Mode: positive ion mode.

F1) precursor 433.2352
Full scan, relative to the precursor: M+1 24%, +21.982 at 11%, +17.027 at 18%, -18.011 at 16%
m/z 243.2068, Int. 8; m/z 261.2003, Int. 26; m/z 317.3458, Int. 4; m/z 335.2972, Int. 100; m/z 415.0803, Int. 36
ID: Tentative composition C21H38O7P+. A better scan would help confirm this. Some main peaks are unassigned, so the spectrum may be mixed. Retention 48.1 min. Collision energy 35.

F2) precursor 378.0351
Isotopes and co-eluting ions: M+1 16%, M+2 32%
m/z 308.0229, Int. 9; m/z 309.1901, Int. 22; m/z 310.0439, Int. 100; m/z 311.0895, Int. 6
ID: Likely inorganic or metal-containing ion. A better scan would help confirm this. (p = 0.78). Retention 48.1 min. Collision energy 35.

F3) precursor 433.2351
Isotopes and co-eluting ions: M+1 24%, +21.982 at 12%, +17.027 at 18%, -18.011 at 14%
m/z 261.2094, Int. 29; m/z 317.3825, Int. 4; m/z 335.2341, Int. 100 <C17H36O4P+>; m/z 415.1122, Int. 38
ID: Tentative composition C21H38O7P+. A better scan would help confirm this. (p = 0.71). Retention 48.1 min. Collision energy 35.

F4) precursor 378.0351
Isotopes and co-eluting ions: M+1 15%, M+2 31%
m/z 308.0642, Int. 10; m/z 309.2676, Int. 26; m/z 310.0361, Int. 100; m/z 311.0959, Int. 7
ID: Likely inorganic or metal-containing ion. A better scan would help confirm this. (p = 0.78). Retention 48.1 min. Collision energy 35.

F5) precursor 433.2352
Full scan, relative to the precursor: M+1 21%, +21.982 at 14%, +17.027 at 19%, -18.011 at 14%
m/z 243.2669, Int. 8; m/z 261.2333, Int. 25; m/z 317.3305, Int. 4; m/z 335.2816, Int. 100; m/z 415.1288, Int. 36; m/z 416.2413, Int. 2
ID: Tentative composition C21H38O7P+. A better scan would help confirm this. Some main peaks are unassigned, so the spectrum may be mixed. Retention 48.1 min. Collision energy 35.

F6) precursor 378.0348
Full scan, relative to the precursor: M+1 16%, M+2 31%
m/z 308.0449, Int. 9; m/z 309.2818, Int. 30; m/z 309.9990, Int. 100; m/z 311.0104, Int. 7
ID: Likely inorganic or metal-containing ion. A better scan would help confirm this. (p = 0.78). Retention 48.1 min. Collision energy 35.

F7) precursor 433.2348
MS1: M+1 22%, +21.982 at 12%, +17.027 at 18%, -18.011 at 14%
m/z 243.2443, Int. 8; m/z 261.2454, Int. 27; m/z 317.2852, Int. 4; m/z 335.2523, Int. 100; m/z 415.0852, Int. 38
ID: Tentative composition C21H38O7P+. A better scan would help confirm this. Some main peaks are unassigned, so the spectrum may be mixed. Retention 48.1 min. Collision energy 35.

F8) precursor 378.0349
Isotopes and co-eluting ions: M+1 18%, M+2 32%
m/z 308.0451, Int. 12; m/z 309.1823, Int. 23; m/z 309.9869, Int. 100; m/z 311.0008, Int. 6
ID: Likely inorganic or metal-containing ion. A better scan would help confirm this. (p = 0.78). Retention 48.2 min. Collision energy 35.

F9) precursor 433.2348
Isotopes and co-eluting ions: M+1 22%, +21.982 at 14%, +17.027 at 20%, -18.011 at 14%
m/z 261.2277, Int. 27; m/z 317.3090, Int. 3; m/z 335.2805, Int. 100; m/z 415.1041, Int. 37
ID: Tentative composition C21H38O7P+. A better scan would help confirm this. Some main peaks are unassigned, so the spectrum may be mixed. Retention 48.2 min. Collision energy 35.

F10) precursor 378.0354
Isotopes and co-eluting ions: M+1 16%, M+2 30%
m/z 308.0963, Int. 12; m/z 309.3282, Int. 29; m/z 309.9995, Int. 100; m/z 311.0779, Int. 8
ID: Likely inorganic or metal-containing ion. A better scan would help confirm this. (p = 0.78). Retention 48.3 min. Collision energy 35.

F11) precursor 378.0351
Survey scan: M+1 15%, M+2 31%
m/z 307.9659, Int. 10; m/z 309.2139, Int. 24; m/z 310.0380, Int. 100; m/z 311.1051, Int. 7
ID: Likely inorganic or metal-containing ion. A better scan would help confirm this. (p = 0.78). Retention 48.3 min. Collision energy 35.

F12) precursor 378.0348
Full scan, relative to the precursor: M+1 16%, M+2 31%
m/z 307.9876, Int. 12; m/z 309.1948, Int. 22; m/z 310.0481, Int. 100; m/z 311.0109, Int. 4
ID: Likely inorganic or metal-containing ion. A better scan would help confirm this. (p = 0.78). Retention 48.3 min. Collision energy 35.

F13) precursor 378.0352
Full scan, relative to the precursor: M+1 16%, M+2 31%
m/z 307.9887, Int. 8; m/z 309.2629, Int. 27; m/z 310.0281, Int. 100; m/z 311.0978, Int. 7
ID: Likely inorganic or metal-containing ion. A better scan would help confirm this. (p = 0.78). Retention 48.4 min. Collision energy 35.

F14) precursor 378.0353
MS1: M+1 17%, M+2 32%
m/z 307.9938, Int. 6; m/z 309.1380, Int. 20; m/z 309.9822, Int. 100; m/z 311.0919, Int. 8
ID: Likely inorganic or metal-containing ion. A better scan would help confirm this. (p = 0.78). Retention 48.4 min. Collision energy 35.

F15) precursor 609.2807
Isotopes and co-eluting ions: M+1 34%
m/z 195.0866, Int. 20 <C7H15O6+>; m/z 196.1710, Int. 5 <C12H22NO+>; m/z 224.1731, Int. 4; m/z 236.1581, Int. 9; m/z 365.2148, Int. 10 <C17H33O8+>; m/z 366.2299, Int. 13; m/z 368.2562, Int. 9 <C24H34NO2+>; m/z 369.2866, Int. 11; m/z 397.2269, Int. 81 <C27H29N2O+>; m/z 398.2257, Int. 100; m/z 435.4841, Int. 5; m/z 436.2645, Int. 11 <C31H34NO+>; m/z 437.2333, Int. 13 <C27H33O5+>; m/z 448.2072, Int. 82; m/z 449.2166, Int. 98 <C24H33O8+>; m/z 577.2148, Int. 7; m/z 578.2928, Int. 37; m/z 592.2895, Int. 4
ID: Tentative composition C33H41N2O9+. A better scan would help confirm this. (p = 0.75). Retention 48.4 min. Collision energy 35.

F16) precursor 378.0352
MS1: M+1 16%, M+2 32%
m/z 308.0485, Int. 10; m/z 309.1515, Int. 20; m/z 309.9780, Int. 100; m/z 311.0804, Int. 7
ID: Likely inorganic or metal-containing ion. A better scan would help confirm this. (p = 0.78). Retention 48.4 min. Collision energy 35.

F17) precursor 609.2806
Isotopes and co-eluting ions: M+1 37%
m/z 195.0806, Int. 19 <C14H11O+>; m/z 196.1799, Int. 6; m/z 224.1556, Int. 4; m/z 236.1329, Int. 8; m/z 365.2274, Int. 9; m/z 366.3287, Int. 14; m/z 368.2267, Int. 9; m/z 369.2644, Int. 9; m/z 397.2350, Int. 75; m/z 398.2982, Int. 100; m/z 436.1961, Int. 14 <C22H30NO8+>; m/z 437.2410, Int. 13; m/z 448.2516, Int. 86; m/z 449.2401, Int. 97; m/z 577.4522, Int. 12; m/z 578.3759, Int. 36; m/z 592.2051, Int. 5; m/z 593.3262, Int. 5
ID: [M+H]+ of C33H40N2O9; best candidate, uncertain: Reserpine, COC(=O)C1C2CC3c4[nH]c5cc(OC)ccc5c4CCN3CC2CC(OC(=O)c2cc(OC)c(OC)c(OC)c2)C1OC. A better scan would help confirm this. (p = 0.52). Retention 48.4 min. Collision energy 35.
Candidates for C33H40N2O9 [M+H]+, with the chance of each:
- Reserpine, COC(=O)C1C2CC3c4[nH]c5cc(OC)ccc5c4CCN3CC2CC(OC(=O)c2cc(OC)c(OC)c(OC)c2)C1OC (0.52)
- none of these (0.48)

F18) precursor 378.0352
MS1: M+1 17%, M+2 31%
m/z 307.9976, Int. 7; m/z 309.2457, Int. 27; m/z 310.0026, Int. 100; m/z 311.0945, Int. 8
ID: Likely inorganic or metal-containing ion. A better scan would help confirm this. (p = 0.78). Retention 48.5 min. Collision energy 35.

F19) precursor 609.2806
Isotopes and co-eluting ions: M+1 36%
m/z 195.0958, Int. 17 <C6H15N2O5+>; m/z 196.1137, Int. 6 <C14H14N+>; m/z 236.1384, Int. 7; m/z 365.2767, Int. 9; m/z 366.2990, Int. 10; m/z 368.2208, Int. 7 <C23H30NO3+>; m/z 369.2947, Int. 11; m/z 397.2319, Int. 63 <C20H33N2O6+>; m/z 398.2311, Int. 95 <C24H32NO4+>; m/z 435.4179, Int. 4; m/z 436.2582, Int. 10; m/z 437.2615, Int. 11; m/z 448.2296, Int. 69; m/z 449.2719, Int. 100; m/z 577.2376, Int. 7; m/z 578.3023, Int. 35; m/z 592.3405, Int. 4; m/z 593.2133, Int. 3
ID: [M+H]+ of C33H40N2O9; best candidate, uncertain: Reserpine, COC(=O)C1C2CC3c4[nH]c5cc(OC)ccc5c4CCN3CC2CC(OC(=O)c2cc(OC)c(OC)c(OC)c2)C1OC. A better scan would help confirm this. (p = 0.52). Retention 48.5 min. Collision energy 35.
Candidates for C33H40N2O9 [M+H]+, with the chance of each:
- Reserpine, COC(=O)C1C2CC3c4[nH]c5cc(OC)ccc5c4CCN3CC2CC(OC(=O)c2cc(OC)c(OC)c(OC)c2)C1OC (0.52)
- Methoserpidine, COC(=O)C1C2CC3c4[nH]c5ccc(OC)cc5c4CCN3CC2CC(OC(=O)c2cc(OC)c(OC)c(OC)c2)C1OC (0.15)
- none of these (0.33)

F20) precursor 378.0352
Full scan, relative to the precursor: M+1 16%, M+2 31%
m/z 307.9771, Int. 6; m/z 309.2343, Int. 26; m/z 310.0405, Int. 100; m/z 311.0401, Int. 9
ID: Likely inorganic or metal-containing ion. A better scan would help confirm this. (p = 0.78). Retention 48.5 min. Collision energy 35.

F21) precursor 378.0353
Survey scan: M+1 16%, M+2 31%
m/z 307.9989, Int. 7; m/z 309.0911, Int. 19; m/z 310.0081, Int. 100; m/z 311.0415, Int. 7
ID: Likely inorganic or metal-containing ion. A better scan would help confirm this. (p = 0.78). Retention 48.5 min. Collision energy 35.

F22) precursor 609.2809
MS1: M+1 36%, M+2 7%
m/z 174.0720, Int. 3; m/z 195.0858, Int. 18 <C7H15O6+>; m/z 196.0872, Int. 8; m/z 236.2149, Int. 9; m/z 365.2941, Int. 10 <C25H37N2+>; m/z 366.2604, Int. 13; m/z 368.2169, Int. 8; m/z 369.2707, Int. 10; m/z 397.2267, Int. 64 <C27H29N2O+>; m/z 398.2779, Int. 100; m/z 435.3178, Int. 4; m/z 436.2520, Int. 10; m/z 437.2491, Int. 12; m/z 448.2148, Int. 69; m/z 449.1941, Int. 97; m/z 577.4465, Int. 13; m/z 578.2973, Int. 33; m/z 592.3326, Int. 5
ID: Tentative composition C33H41N2O9+. A better scan would help confirm this. (p = 0.88). Retention 48.5 min. Collision energy 35.

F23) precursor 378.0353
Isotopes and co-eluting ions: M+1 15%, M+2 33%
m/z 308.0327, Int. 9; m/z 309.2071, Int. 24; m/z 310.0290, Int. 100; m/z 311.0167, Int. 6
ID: Likely inorganic or metal-containing ion. A better scan would help confirm this. (p = 0.78). Retention 48.5 min. Collision energy 35.

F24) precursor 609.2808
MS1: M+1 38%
m/z 195.0668, Int. 17 <C10H11O4+>; m/z 196.1087, Int. 6; m/z 236.1636, Int. 8 <C14H22NO2+>; m/z 237.1449, Int. 5 <C9H21N2O5+>; m/z 365.2554, Int. 9; m/z 366.2748, Int. 15; m/z 368.2343, Int. 9; m/z 369.2169, Int. 8 <C22H29N2O3+>; m/z 397.2240, Int. 68; m/z 398.2698, Int. 92 <C25H36NO3+>; m/z 435.4102, Int. 4; m/z 436.1846, Int. 10; m/z 437.2097, Int. 12; m/z 448.2615, Int. 77 <C32H34NO+>; m/z 449.2391, Int. 100; m/z 577.2780, Int. 9; m/z 578.3126, Int. 31; m/z 592.3367, Int. 4
ID: [M+H]+ of C33H40N2O9; best candidate, uncertain: Reserpine, COC(=O)C1C2CC3c4[nH]c5cc(OC)ccc5c4CCN3CC2CC(OC(=O)c2cc(OC)c(OC)c(OC)c2)C1OC. A better scan would help confirm this. (p = 0.52). Retention 48.6 min. Collision energy 35.
Candidates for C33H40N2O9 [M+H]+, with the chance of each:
- Reserpine, COC(=O)C1C2CC3c4[nH]c5cc(OC)ccc5c4CCN3CC2CC(OC(=O)c2cc(OC)c(OC)c(OC)c2)C1OC (0.52)
- Methoserpidine, COC(=O)C1C2CC3c4[nH]c5ccc(OC)cc5c4CCN3CC2CC(OC(=O)c2cc(OC)c(OC)c(OC)c2)C1OC (0.15)
- none of these (0.33)

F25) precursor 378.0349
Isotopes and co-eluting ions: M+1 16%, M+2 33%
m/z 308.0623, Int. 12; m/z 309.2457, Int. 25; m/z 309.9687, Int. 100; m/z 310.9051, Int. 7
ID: Likely inorganic or metal-containing ion. (p = 0.65). Retention 48.6 min. Collision energy 35.

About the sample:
Listed for the study as a whole: Jatropha curcas, blank sample
MS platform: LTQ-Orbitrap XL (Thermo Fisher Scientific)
Sample metadata: tissue: fruit; isolate: KDRI2022_SE15_JC0002; dev stage: stage 2; organism: Jatropha curcas
Study: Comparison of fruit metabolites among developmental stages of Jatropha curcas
